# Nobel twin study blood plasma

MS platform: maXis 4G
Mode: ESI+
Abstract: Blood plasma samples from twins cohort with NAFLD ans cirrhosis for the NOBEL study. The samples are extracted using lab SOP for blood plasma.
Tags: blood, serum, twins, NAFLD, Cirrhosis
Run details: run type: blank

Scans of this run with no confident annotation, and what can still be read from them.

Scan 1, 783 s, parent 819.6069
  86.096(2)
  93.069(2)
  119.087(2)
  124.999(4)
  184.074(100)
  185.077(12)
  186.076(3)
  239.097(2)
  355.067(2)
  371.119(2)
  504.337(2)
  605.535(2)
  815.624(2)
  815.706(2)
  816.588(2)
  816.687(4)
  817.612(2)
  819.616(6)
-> A weak lead: PC O-40:7, C48H84NO7P, [M+H]+. What was isolated is the M+1 isotope of that ion. Confidence 0.52.

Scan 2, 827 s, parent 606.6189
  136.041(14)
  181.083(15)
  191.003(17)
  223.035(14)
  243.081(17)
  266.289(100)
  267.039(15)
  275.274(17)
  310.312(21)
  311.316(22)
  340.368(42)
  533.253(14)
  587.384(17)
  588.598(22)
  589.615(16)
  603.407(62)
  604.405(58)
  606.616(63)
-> Ion formula probably C40H80NO2+. A better scan would help confirm this. Much of the strong signal is not assigned to this ion.

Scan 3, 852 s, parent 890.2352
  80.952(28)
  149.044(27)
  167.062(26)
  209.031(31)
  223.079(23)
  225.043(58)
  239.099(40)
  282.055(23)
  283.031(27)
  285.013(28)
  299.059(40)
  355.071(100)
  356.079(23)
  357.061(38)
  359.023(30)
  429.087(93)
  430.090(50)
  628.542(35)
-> No confident formula. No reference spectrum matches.

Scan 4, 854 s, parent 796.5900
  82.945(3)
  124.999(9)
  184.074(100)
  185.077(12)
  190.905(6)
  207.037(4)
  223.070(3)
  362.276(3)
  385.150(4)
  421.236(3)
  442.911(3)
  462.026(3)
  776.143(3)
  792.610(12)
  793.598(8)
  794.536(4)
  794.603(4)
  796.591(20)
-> Ion formula C45H83NO8P+; adduct and structure open. A better scan would help confirm this.

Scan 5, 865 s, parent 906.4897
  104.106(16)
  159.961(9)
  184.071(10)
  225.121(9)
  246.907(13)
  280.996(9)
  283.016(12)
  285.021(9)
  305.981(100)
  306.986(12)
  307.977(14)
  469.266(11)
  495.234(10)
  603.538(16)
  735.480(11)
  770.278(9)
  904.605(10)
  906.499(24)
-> No confident formula. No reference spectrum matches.

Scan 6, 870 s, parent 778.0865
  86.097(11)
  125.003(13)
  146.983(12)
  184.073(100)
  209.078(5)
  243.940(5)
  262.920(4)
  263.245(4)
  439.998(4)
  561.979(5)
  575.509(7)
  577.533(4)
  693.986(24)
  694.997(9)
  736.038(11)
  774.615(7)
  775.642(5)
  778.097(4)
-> Precursor loses C3H6 to 736.038. No confident formula. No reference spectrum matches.

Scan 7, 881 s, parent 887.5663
  81.069(7) C6H9+
  83.084(8)
  95.085(17) C7H11+
  97.100(7)
  109.099(7)
  119.086(8) C9H11+
  133.102(11)
  184.074(16)
  203.182(8)
  283.022(21) C8H12O9P+
  341.307(42)
  342.308(9)
  625.524(12)
  627.538(100) C41H71O4+
  628.542(35)
  629.544(12)
  630.562(7)
  885.548(19)
-> A weak lead: PI 38:4, C47H83O13P, [M+H]+. This ion alone may not settle the call. Confidence 0.68.

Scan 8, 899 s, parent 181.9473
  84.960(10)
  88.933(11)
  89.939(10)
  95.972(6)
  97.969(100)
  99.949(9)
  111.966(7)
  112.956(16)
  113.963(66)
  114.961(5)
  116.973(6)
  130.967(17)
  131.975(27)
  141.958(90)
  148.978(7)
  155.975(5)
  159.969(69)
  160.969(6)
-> Likely inorganic or metal-containing ion. Confidence 0.80.

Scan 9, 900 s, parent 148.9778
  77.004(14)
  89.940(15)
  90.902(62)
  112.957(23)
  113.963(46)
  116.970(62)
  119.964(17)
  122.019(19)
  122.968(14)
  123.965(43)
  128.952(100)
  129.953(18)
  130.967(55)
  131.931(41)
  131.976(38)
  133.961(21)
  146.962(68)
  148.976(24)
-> Likely inorganic or metal-containing ion. Confidence 0.65.
